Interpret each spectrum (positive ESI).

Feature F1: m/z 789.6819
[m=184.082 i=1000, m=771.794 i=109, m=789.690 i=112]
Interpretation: Tentative composition C45H94N2O6P+. A better scan would help confirm this. It comes off at 23.8 min.

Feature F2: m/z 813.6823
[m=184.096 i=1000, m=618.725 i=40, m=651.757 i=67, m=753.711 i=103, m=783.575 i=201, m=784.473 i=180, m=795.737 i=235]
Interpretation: Lipid SM 42:2;O2 (C47H93N2O6P, [M+H]+); chains and positions are not fixed. A better scan would help confirm this. It comes off at 23.8 min.
Peaks: 184.096 C9H14NO3+

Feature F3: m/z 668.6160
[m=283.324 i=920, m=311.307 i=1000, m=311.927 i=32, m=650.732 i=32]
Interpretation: Composition C41H82NO5+; not identified further. A better scan would help confirm this. It comes off at 23.8 min.

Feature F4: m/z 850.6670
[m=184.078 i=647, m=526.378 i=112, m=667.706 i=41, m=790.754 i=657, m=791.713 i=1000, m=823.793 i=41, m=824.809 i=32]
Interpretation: Tentative composition C50H93NO7P+. Some main peaks are unassigned, so the spectrum may be mixed. It comes off at 23.9 min.

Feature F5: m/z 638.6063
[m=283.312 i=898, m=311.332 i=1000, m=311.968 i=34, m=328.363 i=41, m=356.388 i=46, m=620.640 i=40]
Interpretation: Tentative composition C40H80NO4+. A better scan would help confirm this. It comes off at 23.9 min.

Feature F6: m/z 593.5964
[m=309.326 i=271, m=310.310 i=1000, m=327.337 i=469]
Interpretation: Likely CCCCCCCCCCCCCCCCCC(=O)NCCNC(=O)CCCCCCCCCCCCCCCCC or a close isomer (C38H76N2O2, [M+H]+). Class: Fatty Acyls. It comes off at 23.9 min.
Chance of each structure for C38H76N2O2 [M+H]+: 0.75 CCCCCCCCCCCCCCCCCC(=O)NCCNC(=O)CCCCCCCCCCCCCCCCC | 0.25 something else
Peaks: 327.337 C20H43N2O+ | 310.310 C20H40NO+ | 309.326 C20H41N2+

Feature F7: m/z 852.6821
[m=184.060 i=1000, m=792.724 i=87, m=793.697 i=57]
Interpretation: Tentative composition C50H95NO7P+. A better scan would help confirm this. It comes off at 24.0 min.
Peaks: 184.060 C8H10NO4+

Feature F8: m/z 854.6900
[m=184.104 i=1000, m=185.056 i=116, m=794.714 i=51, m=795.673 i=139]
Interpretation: Tentative composition C50H95NO7P+. What was isolated is the M+2 isotope of that ion. It comes off at 24.0 min.

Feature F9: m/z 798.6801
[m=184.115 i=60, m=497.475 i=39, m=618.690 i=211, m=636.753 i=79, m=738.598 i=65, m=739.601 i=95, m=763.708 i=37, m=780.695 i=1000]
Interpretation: Tentative composition C47H92NO8+. A better scan would help confirm this. It comes off at 24.1 min.

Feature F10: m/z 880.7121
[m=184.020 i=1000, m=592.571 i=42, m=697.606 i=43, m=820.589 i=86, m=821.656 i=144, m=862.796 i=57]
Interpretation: Tentative composition C52H99NO7P+. A better scan would help confirm this. Some main peaks are unassigned, so the spectrum may be mixed. It comes off at 24.3 min.

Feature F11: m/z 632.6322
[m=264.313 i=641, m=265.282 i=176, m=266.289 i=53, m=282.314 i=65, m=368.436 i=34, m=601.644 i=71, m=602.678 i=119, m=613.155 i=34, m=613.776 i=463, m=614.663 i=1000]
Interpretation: Composition C42H82NO2+; not identified further. A better scan would help confirm this. Some main peaks are unassigned, so the spectrum may be mixed. It comes off at 24.5 min.

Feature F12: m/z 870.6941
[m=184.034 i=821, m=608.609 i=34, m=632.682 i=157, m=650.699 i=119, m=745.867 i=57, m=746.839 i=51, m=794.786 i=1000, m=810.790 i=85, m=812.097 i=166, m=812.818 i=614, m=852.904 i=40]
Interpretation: Tentative composition C50H97NO8P+. A better scan would help confirm this. It comes off at 24.5 min.

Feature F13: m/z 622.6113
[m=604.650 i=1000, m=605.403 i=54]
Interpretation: Composition C40H80NO3+; not identified further. A better scan would help confirm this. Some main peaks are unassigned, so the spectrum may be mixed. It comes off at 24.5 min.

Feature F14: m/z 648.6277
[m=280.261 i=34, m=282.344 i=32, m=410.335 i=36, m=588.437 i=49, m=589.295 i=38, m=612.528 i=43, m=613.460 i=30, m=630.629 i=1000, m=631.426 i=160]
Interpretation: Tentative composition C42H82NO3+. It comes off at 24.5 min.

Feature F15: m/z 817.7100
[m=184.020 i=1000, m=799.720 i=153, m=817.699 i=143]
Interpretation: Tentative composition C47H98N2O6P+. A better scan would help confirm this. It comes off at 24.6 min.

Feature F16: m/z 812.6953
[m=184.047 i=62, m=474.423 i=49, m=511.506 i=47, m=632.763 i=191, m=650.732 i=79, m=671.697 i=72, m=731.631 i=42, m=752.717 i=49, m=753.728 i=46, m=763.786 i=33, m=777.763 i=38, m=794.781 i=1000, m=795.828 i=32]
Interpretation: Tentative composition C48H94NO8+. A better scan would help confirm this. Some main peaks are unassigned, so the spectrum may be mixed. It comes off at 24.6 min.

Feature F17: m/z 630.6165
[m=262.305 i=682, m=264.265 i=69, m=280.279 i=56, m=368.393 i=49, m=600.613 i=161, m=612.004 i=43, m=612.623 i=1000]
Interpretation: Tentative composition C42H80NO2+. A better scan would help confirm this. Some main peaks are unassigned, so the spectrum may be mixed. It comes off at 24.6 min.

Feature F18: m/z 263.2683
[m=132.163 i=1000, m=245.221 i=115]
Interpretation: Tentative composition C14H35N2O2+. A better scan would help confirm this. It comes off at 24.6 min.

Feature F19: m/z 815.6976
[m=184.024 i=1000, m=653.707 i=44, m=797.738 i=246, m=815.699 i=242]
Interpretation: Tentative composition C47H96N2O6P+. It comes off at 24.7 min.

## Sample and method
Organism: Homo sapiens
MS platform: LTQ Velos ETD
Method: LC-MS/MS lipidomics, positive mode
Material: blood plasma
Study: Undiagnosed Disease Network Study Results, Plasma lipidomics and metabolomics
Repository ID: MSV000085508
